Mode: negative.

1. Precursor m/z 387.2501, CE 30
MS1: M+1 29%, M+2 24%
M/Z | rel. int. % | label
305.247 | 100 | C20H33O2- (C4H2O2 lost)
387.250 | 14 | precursor
Interpretation: Best ion formula, uncertain: C24H35O4-. This scan alone may not settle the call. Observed at 2.2 min.

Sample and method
Species: Homo sapiens
Mass spectrometer: Thermo Q Exactive Plus Orbitrap
Preparation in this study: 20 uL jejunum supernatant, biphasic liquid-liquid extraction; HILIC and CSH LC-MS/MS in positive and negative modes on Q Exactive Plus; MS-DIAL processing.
Method: CSH, negative mode
Time: time point 4
Material: jejunum lumen supernatant
Sample metadata: factor: Time point 4
Dataset: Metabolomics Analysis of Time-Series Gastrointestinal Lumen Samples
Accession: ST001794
